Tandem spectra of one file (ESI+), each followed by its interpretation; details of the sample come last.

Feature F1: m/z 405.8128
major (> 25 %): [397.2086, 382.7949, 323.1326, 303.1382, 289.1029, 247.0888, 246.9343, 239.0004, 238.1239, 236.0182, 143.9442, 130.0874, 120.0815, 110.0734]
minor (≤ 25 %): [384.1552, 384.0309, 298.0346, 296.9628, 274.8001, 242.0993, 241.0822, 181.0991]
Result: By mass alone: 130.0874 C6H12NO2+, 120.0815 C8H10N+. Often a marker: 120.0815 (phenylalanine immonium); isomers are possible. The spectrum may be mixed. Eluted at 336 s. Collision energy 15.

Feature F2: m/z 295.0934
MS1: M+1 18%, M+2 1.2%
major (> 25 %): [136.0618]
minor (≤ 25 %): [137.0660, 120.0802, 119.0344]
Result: Pteroic acid, Nc1nc(O)c2nc(CNc3ccc(C(=O)O)cc3)cnc2n1; C14H12N6O3, [M+H-H2O]+. No standard was run. A better scan would help confirm this. Eluted at 333 s. Collision energy 15.
Fragment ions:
  m/z 136.0618 C5H6N5+ loss of C9H5NO2
Chance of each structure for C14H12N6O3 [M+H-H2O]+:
  Pteroic acid, Nc1nc(O)c2nc(CNc3ccc(C(=O)O)cc3)cnc2n1, p=0.91
  not listed, p=0.09

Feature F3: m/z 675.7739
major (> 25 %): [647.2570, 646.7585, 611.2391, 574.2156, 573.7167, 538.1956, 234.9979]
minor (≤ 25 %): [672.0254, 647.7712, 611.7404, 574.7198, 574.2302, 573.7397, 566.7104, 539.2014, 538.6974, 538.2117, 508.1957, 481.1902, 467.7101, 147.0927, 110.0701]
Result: Reads as multiply charged ion. This ion alone may not settle the call. The spectrum may be mixed. Eluted at 330 s. Collision energy 15.

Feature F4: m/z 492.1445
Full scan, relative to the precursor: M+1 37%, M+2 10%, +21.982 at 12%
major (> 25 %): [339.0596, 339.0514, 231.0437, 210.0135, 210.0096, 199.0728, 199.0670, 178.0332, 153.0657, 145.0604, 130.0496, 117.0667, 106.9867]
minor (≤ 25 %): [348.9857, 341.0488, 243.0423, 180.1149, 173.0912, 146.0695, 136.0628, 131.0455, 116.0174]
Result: By mass alone: 130.0496 C5H8NO3+. Eluted at 344 s. Collision energy 15.

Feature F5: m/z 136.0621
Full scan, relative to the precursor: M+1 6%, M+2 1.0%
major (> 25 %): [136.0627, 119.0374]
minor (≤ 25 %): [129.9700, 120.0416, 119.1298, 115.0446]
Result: Mass differences fit NH3 to 119.0374. Eluted at 338 s. Collision energy 15.

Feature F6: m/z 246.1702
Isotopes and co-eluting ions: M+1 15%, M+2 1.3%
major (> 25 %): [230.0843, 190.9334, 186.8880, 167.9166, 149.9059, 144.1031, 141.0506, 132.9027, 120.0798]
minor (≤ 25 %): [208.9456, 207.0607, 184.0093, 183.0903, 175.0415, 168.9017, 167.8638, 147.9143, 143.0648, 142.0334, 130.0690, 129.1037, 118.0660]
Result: Best ion formula, uncertain: C12H24NO4+. A better scan would help confirm this. Much of the strong signal is not assigned to this ion. Eluted at 342 s. Collision energy 15.

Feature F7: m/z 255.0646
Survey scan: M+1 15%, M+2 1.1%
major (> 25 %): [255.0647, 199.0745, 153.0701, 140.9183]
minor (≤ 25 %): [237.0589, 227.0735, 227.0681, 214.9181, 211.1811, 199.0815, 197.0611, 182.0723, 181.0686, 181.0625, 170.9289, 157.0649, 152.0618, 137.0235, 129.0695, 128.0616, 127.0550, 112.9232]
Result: Ion formula C15H11O4+; adduct and structure open. Eluted at 368 s. Collision energy 15.

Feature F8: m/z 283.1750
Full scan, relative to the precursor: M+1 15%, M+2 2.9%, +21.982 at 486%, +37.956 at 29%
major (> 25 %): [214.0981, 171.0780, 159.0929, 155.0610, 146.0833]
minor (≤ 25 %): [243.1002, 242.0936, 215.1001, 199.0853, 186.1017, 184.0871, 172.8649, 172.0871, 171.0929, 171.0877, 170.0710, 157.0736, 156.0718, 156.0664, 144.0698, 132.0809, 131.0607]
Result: By mass alone: 171.0877 C6H11N4O2+, 132.0809 C9H10N+. Eluted at 349 s. Collision energy 15.

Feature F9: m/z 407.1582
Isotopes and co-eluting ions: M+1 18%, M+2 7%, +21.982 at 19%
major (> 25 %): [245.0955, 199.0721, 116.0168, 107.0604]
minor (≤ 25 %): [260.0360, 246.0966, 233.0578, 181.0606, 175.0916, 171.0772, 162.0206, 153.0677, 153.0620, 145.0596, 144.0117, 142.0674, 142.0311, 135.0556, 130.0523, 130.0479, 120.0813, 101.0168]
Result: Best ion formula, uncertain: C15H27N4O7S+. Eluted at 352 s. Collision energy 15.
Fragment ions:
  m/z 101.0168 C3H5N2S+
  m/z 107.0604 C6H7N2+
  m/z 116.0168 C4H6NOS+
  m/z 120.0813 C8H10N+
  m/z 130.0523 C8H6N2+•
  m/z 135.0556 C7H7N2O+
  m/z 144.0117 C5H6NO2S+
  m/z 171.0772 C7H11N2O3+
  m/z 181.0606 C8H9N2O3+
  m/z 199.0721 C8H11N2O4+
  m/z 245.0955 C10H17N2O3S+ loss of C5H10N2O4

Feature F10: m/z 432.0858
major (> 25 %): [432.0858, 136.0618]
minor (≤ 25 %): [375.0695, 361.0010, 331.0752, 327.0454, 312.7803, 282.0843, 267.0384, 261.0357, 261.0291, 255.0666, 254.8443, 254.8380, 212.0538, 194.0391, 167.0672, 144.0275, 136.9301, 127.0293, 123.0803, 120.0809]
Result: C14H23N3NaO7S2+; most likely C14H23N3O7S2 as [M+Na]+. No structure assigned. A better scan would help confirm this. The spectrum may be mixed. Eluted at 356 s. Collision energy 15.
Fragment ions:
  m/z 120.0809 C8H10N+
  m/z 123.0803 C8H11O+
  m/z 136.0618 C4H10NO4+
  m/z 144.0275 C3H7NNaO4+
  m/z 255.0666 C10H16NaO4S+ loss of C4H7N3O3S
  m/z 261.0357 C7H14N2NaO3S2+ loss of C7H9NO4
  m/z 282.0843 C10H20NO4S2+ loss of C4H3N2NaO3
  m/z 327.0454 C11H16N2NaO4S2+ loss of C3H7NO3
  m/z 331.0752 C11H20N2NaO4S2+ loss of C3H3NO3
  m/z 361.0010 C9H12N3NaO7S2+•
  m/z 375.0695 C14H19N2O6S2+ loss of H4NNaO
  m/z 432.0858 precursor
Chance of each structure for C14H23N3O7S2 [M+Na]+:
  CCSSCC(NC(=O)CCC(NC(C)=O)C(=O)O)C(=O)NCC(=O)O (in silico), p=0.16
  not listed, p=0.84

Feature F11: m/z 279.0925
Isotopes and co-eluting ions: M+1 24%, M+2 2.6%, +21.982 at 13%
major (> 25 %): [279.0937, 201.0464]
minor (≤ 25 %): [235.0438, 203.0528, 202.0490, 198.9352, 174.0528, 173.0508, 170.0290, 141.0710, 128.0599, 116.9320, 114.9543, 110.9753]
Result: [M+H]+ of C18H15OP; best candidate, uncertain: Triphenylphosphine oxide, O=P(c1ccccc1)(c1ccccc1)c1ccccc1. Likely class: Benzene and substituted derivatives. Eluted at 378 s. Collision energy 15.
Fragment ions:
  m/z 201.0464 C12H10OP+ loss of C6H6
  m/z 279.0937 precursor
Chance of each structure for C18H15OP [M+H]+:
  Triphenylphosphine oxide, O=P(c1ccccc1)(c1ccccc1)c1ccccc1, p=0.58
  not listed, p=0.42

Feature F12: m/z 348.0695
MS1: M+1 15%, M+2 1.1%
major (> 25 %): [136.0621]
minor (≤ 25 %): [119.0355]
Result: Likely adenosine 5'-monophosphate, Nc1ncnc2c1ncn2C1OC(COP(=O)(O)O)C(O)C1O or a close isomer (C10H14N5O7P, [M+H]+). Eluted at 348 s. Collision energy 15.
Fragment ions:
  m/z 119.0355 C5H3N4+
  m/z 136.0621 C5H6N5+
Chance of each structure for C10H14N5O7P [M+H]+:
  adenosine 5'-monophosphate, Nc1ncnc2c1ncn2C1OC(COP(=O)(O)O)C(O)C1O, p=0.28
  3'-AMP, Nc1ncnc2c1ncn2C1OC(CO)C(OP(=O)(O)O)C1O, p=0.05
  2'-Adenylic acid, Nc1ncnc2c1ncn2C1OC(CO)C(O)C1OP(=O)(O)O, p=0.04
  not listed, p=0.63

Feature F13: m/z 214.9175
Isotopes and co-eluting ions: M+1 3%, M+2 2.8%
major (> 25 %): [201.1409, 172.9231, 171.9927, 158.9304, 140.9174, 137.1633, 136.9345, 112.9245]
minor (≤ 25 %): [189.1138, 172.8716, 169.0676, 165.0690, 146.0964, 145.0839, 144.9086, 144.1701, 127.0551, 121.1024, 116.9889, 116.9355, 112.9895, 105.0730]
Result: Mass differences fit C3H6 to 172.8716, C2H2O3 to 140.9174. Eluted at 377 s. Collision energy 15.

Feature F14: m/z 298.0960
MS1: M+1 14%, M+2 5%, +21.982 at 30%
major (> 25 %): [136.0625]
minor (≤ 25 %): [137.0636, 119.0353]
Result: [M+H]+ of C11H15N5O3S, probably 5'-methylthioadenosine, CSCC1OC(n2cnc3c(N)ncnc32)C(O)C1O. Eluted at 339 s. Collision energy 15.
Fragment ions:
  m/z 119.0353 C5H3N4+ loss of C6H13NO3S
  m/z 136.0625 C5H6N5+ protonated adenine
Chance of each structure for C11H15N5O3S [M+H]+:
  5'-methylthioadenosine, CSCC1OC(n2cnc3c(N)ncnc32)C(O)C1O, p=0.73
  not listed, p=0.27

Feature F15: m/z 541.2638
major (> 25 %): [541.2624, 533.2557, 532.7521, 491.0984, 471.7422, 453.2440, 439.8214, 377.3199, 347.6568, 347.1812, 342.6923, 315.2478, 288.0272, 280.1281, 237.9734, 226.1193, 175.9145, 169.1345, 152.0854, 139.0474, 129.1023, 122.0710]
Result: By mass alone: 169.1345 C9H17N2O+, 122.0710 C6H8N3+. The spectrum may be mixed. Eluted at 340 s. Collision energy 15.

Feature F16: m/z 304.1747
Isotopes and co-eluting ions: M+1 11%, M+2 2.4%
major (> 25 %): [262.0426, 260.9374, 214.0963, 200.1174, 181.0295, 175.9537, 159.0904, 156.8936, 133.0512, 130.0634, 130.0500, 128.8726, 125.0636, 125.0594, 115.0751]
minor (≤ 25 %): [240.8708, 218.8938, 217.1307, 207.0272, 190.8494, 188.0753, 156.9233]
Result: By mass alone: 130.0500 C5H8NO3+. Eluted at 343 s. Collision energy 15.

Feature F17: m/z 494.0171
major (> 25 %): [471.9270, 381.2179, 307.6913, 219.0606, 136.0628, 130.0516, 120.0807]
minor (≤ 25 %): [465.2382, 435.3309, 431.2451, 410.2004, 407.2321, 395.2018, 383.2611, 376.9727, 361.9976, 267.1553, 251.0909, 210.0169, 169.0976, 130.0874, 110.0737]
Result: By mass alone: 169.0976 C8H13N2O2+, 130.0874 C6H12NO2+, 120.0807 C8H10N+. Often a marker: 120.0807 (phenylalanine immonium); isomers are possible. The spectrum may be mixed. Eluted at 353 s. Collision energy 15.

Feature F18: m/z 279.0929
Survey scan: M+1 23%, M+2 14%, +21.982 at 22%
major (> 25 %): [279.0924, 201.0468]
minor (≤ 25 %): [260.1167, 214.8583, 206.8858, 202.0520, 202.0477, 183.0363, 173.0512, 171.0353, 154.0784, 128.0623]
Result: [M+H]+ of C18H15OP; best candidate, uncertain: Triphenylphosphine oxide, O=P(c1ccccc1)(c1ccccc1)c1ccccc1. Likely class: Benzene and substituted derivatives. A better scan would help confirm this. Eluted at 336 s. Collision energy 15.
Fragment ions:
  m/z 201.0468 C12H10OP+ loss of C6H6
  m/z 279.0924 precursor
Chance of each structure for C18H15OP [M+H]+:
  Triphenylphosphine oxide, O=P(c1ccccc1)(c1ccccc1)c1ccccc1, p=0.70
  not listed, p=0.30

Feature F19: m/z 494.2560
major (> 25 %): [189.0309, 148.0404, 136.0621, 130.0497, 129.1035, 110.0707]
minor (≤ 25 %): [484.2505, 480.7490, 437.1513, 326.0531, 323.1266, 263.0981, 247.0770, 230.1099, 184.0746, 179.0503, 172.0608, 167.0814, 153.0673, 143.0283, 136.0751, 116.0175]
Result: By mass alone: 136.0621 C5H6N5+, 130.0497 C5H8NO3+. Often a marker: 136.0621 (protonated adenine); isomers are possible. The spectrum may be mixed. Eluted at 326 s. Collision energy 15.

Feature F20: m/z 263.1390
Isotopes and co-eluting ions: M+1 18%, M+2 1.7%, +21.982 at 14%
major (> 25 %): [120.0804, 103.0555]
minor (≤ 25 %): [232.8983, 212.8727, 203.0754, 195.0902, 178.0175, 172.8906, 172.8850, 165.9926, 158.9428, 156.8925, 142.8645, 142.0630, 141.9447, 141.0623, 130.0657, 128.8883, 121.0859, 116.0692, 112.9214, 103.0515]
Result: Best ion formula, uncertain: C14H19N2O3+. Likely class: Carboxylic acids and derivatives. Eluted at 372 s. Collision energy 15.
Fragment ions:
  m/z 103.0515 C3H7N2O2+ loss of C11H12O
  m/z 103.0555 C8H7+ loss of C6H12N2O3
  m/z 120.0804 C8H10N+ loss of C6H9NO3
  m/z 130.0657 C9H8N+ loss of C5H11NO3

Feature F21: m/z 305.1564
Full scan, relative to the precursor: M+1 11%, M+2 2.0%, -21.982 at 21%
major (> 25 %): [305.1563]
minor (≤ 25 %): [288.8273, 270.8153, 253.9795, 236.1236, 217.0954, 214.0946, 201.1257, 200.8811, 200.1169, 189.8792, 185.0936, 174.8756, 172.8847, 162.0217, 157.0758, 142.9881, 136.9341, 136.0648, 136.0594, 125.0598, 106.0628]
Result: Mass differences fit C3H9NO2 to 214.0946. Eluted at 347 s. Collision energy 15.

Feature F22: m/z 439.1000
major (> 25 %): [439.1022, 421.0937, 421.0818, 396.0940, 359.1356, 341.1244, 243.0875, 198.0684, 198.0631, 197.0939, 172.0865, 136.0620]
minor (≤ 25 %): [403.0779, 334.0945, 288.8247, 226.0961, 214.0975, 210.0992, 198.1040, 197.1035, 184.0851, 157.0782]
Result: Mass differences fit HPO3 to 359.1356, H3PO4 to 341.1244. The spectrum may be mixed. Eluted at 348 s. Collision energy 15.

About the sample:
Acquired on: Waters SYNAPT G2-S
